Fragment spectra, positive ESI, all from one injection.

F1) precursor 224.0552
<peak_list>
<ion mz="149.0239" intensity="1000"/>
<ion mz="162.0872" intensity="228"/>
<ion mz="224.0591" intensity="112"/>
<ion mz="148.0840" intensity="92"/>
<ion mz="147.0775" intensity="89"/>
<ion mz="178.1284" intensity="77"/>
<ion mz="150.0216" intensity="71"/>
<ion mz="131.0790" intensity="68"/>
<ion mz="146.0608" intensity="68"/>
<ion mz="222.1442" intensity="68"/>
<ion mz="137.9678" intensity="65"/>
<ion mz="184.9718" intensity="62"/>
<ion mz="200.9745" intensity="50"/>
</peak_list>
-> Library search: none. Ranked ion formulas (unconfirmed): C10H10NO5+ (31% of fragment height). Neutral losses: C2H5NO2 to 149.0239. tR 139 s.

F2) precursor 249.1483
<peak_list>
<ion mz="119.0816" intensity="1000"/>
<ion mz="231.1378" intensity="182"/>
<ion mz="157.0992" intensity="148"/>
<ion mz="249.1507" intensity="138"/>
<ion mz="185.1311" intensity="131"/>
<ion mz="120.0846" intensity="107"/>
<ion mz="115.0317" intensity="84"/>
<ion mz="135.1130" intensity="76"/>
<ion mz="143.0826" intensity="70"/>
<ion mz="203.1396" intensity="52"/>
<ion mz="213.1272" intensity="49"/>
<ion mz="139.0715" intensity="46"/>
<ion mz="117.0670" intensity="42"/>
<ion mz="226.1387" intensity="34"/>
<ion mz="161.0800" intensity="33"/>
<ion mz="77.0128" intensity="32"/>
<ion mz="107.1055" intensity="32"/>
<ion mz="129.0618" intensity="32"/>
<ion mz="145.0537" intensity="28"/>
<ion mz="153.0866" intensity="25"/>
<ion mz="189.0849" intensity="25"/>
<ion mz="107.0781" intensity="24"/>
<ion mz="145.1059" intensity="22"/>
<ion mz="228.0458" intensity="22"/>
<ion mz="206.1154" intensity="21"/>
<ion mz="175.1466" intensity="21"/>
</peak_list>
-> Likely formula C13H22O3 ([M+Na]+, ion C13H22NaO3+). This ion alone may not settle the call. (p = 0.79). tR 162 s.
Fragment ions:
203.1396 C12H20NaO+ loss of CH2O2
139.0715 C6H12NaO2+ loss of C7H10O

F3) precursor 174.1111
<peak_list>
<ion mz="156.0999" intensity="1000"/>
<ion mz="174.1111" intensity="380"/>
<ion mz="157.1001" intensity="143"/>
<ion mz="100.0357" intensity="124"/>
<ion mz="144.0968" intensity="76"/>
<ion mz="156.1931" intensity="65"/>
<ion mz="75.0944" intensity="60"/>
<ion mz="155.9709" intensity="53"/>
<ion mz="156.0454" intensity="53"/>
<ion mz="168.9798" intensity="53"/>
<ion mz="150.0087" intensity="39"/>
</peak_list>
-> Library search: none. Ranked ion formulas (unconfirmed): C8H16NO3+ (29% of fragment height). If right, neutral C8H15NO3, [M+H]+. Neutral losses: H2O to 156.0999. tR 130 s.

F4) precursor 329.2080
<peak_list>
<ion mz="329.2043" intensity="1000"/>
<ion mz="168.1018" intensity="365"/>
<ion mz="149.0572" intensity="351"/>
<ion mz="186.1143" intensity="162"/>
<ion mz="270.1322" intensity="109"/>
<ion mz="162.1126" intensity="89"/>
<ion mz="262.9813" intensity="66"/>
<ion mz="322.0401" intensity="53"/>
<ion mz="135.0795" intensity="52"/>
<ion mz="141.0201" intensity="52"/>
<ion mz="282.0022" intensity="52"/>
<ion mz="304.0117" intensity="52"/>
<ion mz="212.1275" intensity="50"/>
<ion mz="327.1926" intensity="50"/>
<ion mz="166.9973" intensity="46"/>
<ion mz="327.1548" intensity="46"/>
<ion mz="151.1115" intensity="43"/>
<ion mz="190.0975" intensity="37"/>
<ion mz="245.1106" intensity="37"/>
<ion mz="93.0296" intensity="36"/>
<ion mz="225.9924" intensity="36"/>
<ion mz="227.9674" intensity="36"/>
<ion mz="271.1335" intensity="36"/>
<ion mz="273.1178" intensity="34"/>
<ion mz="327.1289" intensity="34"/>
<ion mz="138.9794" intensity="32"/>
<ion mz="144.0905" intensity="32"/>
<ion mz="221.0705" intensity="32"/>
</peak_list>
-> Ion formula probably C16H29N2O5+. A better scan would help confirm this. tR 137 s.

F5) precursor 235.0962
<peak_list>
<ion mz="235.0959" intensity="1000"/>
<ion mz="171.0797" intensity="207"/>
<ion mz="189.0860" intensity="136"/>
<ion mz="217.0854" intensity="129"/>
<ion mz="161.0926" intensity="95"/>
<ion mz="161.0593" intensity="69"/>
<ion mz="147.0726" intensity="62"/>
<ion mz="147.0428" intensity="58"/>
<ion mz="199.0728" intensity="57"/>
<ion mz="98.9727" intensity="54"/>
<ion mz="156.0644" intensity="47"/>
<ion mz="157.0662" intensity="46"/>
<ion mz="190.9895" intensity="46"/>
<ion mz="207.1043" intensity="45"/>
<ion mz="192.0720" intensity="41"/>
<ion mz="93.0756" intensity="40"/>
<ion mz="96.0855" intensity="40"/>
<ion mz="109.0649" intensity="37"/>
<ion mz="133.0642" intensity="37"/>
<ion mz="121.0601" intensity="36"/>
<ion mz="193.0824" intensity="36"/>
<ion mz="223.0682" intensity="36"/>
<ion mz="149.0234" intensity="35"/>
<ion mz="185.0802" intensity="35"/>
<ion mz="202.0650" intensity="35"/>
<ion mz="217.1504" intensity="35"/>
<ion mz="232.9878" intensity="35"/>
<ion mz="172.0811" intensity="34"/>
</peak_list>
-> The ion is C13H15O4+. tR 170 s.

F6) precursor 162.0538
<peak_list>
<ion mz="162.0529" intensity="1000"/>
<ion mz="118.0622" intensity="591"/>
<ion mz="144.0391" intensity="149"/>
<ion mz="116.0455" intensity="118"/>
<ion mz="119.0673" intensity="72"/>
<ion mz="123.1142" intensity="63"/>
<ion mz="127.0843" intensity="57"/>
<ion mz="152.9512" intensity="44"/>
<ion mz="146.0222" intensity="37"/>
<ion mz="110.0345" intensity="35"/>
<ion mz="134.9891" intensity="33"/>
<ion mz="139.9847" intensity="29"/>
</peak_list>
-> The ion is C9H8NO2+. A better scan would help confirm this. tR 145 s.

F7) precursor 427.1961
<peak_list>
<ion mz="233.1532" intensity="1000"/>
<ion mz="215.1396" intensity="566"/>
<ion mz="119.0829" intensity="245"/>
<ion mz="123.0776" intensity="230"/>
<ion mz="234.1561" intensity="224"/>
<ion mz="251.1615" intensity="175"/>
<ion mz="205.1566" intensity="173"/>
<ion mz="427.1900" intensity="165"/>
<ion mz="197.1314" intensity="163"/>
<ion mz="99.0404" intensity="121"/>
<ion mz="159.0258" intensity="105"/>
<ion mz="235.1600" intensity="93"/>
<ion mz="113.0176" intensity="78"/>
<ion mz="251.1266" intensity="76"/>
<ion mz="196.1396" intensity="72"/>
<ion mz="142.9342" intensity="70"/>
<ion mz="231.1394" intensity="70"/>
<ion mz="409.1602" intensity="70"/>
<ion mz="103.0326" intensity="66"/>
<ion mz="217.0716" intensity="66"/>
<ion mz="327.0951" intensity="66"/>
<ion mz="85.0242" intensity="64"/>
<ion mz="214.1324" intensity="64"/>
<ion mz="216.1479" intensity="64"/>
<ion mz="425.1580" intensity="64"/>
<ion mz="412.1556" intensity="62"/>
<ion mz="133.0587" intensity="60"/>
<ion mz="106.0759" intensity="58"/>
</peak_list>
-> Ion formula probably C19H32NaO9+. The call may need more than this one scan. (p = 0.68). tR 164 s.
Fragment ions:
427.1900 C19H32NaO9+ precursor
251.1615 C13H24NaO3+ loss of C6H8O6
233.1532 C15H21O2+ loss of C4H11NaO7
231.1394 C15H19O2+ loss of C4H13NaO7
217.0716 C9H13O6+
215.1396 C13H20NaO+
197.1314 C15H17+
159.0258 C4H8NaO5+
123.0776 C6H12NaO+
99.0404 C3H8NaO2+
85.0242 C2H6NaO2+

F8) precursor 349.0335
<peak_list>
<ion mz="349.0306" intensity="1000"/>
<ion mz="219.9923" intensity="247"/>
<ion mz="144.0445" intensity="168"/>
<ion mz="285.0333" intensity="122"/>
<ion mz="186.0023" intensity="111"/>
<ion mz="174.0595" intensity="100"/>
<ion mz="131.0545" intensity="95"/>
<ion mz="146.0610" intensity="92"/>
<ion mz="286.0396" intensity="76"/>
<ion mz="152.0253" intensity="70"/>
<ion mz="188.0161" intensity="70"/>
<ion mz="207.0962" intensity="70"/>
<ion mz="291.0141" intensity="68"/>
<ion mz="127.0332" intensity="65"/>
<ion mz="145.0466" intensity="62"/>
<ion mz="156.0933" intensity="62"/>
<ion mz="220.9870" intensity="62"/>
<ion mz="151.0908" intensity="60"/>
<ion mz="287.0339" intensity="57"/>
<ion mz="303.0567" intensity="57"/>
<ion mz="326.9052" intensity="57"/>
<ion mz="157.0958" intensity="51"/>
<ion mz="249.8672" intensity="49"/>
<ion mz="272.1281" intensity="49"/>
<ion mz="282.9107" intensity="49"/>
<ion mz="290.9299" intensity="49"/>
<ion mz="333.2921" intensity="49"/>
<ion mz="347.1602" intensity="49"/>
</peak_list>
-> Ion formula probably C10H18N2NaO4S3+. This ion alone may not settle the call. (p = 0.72). tR 127 s.
Fragment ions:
349.0306 C10H18N2NaO4S3+ precursor
291.0141 C9H16NaO3S3+ loss of CH2N2O
287.0339 C10H16NaO4S2+ loss of H2N2S
285.0333 C9H14N2NaO3S2+ loss of CH4OS
220.9870 C6H9N2OS3+ loss of C4H9NaO3
219.9923 C7H10NOS3+ loss of C3H8NNaO3
157.0958 C7H13N2O2+ loss of C3H5NaO2S3
151.0908 C5H15N2OS+ loss of C5H3NaO3S2
146.0610 C9H8NO+
127.0332 C5H7N2S+

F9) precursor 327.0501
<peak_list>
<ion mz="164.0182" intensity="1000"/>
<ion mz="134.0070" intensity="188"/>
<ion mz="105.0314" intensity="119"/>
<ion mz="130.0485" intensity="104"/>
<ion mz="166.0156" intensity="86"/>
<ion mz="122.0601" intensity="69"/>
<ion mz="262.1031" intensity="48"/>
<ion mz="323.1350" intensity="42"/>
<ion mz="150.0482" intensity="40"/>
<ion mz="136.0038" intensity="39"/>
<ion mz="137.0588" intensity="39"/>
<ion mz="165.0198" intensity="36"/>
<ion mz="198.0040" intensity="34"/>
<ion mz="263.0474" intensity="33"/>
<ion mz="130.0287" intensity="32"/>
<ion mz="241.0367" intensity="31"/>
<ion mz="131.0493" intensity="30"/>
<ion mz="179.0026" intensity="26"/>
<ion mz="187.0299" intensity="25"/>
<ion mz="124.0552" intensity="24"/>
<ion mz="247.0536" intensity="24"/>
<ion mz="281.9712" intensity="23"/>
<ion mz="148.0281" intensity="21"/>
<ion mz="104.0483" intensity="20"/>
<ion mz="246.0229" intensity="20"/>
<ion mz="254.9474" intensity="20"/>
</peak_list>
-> Likely formula C10H18N2O4S3 ([M+H]+, ion C10H19N2O4S3+). (p = 0.74). tR 127 s.
Possible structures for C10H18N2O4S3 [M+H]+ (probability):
CC(=O)NC(CSC(S)=NCCC[S+](C)[O-])C(=O)O, p=39%
not listed, p=61%
Fragment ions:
166.0156 C4H8NO4S+ loss of C6H11NS2
164.0182 C5H10NOS2+ loss of C5H9NO3S
130.0485 C5H8NO3+ loss of C5H11NOS3
122.0601 C7H8NO+
105.0314 C7H5O+

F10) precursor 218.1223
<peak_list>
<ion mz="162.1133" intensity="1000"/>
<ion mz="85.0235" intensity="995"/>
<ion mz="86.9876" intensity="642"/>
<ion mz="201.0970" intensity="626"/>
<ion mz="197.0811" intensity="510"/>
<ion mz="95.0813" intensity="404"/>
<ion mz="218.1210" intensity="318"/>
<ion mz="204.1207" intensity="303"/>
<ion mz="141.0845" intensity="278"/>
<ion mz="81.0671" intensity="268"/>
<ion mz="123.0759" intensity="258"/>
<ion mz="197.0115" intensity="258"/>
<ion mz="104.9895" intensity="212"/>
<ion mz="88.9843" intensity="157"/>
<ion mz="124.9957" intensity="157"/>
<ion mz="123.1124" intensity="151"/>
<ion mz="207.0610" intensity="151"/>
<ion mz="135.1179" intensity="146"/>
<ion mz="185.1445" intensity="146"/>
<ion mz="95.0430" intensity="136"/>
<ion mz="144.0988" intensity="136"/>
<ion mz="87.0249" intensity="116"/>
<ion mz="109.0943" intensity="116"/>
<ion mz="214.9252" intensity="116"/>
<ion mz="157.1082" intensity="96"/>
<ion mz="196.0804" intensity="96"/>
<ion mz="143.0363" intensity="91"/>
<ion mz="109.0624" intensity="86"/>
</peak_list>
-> Ion formula probably C10H20NO2S+. A better scan would help confirm this. Some main peaks are unassigned, so the spectrum may be mixed. tR 158 s.

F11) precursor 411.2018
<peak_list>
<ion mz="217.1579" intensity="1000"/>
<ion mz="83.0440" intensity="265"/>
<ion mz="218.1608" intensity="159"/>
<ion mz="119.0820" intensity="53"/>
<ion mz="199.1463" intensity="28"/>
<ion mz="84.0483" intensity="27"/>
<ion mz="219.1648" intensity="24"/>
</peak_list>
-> Ion formula probably C21H31O8+. The call may need more than this one scan. (p = 0.67). tR 178 s.
Fragment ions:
217.1579 C15H21O+ loss of C6H10O7

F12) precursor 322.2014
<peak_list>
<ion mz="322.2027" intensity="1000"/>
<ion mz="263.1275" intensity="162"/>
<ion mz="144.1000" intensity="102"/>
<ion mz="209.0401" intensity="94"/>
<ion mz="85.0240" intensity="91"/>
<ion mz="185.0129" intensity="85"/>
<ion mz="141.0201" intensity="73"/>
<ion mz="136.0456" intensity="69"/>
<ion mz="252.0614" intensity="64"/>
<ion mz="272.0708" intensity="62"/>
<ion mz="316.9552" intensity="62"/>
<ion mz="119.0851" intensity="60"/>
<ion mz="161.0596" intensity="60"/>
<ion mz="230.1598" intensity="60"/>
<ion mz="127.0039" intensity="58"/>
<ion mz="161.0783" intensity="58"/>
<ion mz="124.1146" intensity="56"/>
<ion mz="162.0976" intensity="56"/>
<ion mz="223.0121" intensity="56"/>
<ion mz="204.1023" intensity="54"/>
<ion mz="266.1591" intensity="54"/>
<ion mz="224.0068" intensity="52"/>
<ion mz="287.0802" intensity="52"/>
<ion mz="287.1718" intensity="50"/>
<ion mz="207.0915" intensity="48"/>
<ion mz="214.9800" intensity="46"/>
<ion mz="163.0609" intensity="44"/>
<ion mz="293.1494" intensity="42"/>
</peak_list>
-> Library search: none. No confident formula. Neutral losses: C3H9N to 263.1275. tR 180 s.

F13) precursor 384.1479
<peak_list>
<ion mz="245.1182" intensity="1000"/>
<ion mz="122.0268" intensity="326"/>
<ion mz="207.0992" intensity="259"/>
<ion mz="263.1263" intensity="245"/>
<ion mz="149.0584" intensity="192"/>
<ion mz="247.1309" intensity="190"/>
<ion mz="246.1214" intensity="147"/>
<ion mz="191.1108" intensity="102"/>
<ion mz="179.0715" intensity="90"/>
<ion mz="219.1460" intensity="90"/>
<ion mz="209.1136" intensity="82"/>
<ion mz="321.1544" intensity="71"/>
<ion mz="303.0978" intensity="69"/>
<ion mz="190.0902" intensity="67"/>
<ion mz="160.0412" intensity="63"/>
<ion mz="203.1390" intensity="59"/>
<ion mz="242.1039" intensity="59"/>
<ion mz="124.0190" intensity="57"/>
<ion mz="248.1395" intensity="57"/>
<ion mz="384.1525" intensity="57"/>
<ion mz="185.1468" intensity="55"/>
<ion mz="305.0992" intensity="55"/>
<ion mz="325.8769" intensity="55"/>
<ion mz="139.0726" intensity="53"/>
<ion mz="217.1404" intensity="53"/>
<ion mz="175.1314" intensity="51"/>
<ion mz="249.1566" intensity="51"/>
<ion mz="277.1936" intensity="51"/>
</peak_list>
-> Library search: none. No confident formula. tR 156 s.

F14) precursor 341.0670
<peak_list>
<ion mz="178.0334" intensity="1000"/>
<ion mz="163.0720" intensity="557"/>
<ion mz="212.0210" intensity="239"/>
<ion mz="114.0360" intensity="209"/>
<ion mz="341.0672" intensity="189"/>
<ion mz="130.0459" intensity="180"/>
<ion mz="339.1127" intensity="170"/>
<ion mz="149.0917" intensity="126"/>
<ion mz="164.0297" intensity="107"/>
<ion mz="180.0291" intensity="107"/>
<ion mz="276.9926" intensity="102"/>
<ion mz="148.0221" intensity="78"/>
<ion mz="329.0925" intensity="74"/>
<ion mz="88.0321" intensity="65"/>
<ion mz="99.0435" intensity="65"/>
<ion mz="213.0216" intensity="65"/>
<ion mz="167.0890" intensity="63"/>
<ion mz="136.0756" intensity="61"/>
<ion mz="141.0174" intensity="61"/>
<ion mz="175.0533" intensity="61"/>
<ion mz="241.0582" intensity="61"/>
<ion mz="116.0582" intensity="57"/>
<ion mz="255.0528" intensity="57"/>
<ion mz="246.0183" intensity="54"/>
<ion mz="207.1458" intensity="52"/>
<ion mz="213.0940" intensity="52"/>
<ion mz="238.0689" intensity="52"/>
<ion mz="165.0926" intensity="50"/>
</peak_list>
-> [M+H]+ of C11H20N2O4S3, probably Thujan-3-ol, CC(=O)NC(CSC(S)=NCCCC[S+](C)[O-])C(=O)O. A better scan would help confirm this. (p = 0.74). tR 138 s.
Possible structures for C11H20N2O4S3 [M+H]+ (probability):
Thujan-3-ol, CC(=O)NC(CSC(S)=NCCCC[S+](C)[O-])C(=O)O, p=74%
not listed, p=26%
Fragment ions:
341.0672 C11H21N2O4S3+ precursor
255.0528 C9H19O2S3+ loss of C2H2N2O2
212.0210 C6H14NOS3+ (*SC(S)=NCCCC[S+](C)[O-])
180.0291 C8H6NO4+ loss of C3H15NS3
178.0334 C6H12NOS2+ (*C(S)=NCCCC[S+](C)[O-])
175.0533 C6H11N2O2S+ loss of C5H10O2S2
167.0890 C10H15S+ loss of CH6N2O4S2
165.0926 C7H17O2S+ loss of C4H4N2O2S2
163.0720 C5H11N2O4+ loss of C6H10S3
149.0917 C5H13N2O3+ loss of C6H8OS3
148.0221 C8H6NS+ loss of C3H15NO4S2
141.0174 C6H5O4+
136.0756 C8H10NO+
114.0360 C5H8NS+
99.0435 C5H7O2+

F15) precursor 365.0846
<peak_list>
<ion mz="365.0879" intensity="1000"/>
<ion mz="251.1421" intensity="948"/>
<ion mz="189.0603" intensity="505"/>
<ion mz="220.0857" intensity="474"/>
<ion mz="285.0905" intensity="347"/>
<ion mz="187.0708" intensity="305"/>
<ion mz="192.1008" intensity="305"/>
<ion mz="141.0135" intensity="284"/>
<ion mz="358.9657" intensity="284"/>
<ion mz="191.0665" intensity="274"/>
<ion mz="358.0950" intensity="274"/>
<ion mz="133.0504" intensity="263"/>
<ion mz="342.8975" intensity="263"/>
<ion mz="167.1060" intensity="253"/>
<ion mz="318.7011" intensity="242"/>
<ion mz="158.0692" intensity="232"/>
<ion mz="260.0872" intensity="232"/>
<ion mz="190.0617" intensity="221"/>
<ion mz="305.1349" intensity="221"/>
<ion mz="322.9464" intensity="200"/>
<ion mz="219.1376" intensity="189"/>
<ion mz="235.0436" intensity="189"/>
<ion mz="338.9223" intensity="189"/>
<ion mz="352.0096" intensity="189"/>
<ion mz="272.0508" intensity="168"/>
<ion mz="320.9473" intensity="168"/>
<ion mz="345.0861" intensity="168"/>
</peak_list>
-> Ion formula probably C15H18NaO9+. This ion alone may not settle the call. tR 135 s.

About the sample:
Organism: Homo sapiens
Mass spectrometer: maXis
Clinical group: healthy
Material: urine
Study: DrugMetabolism
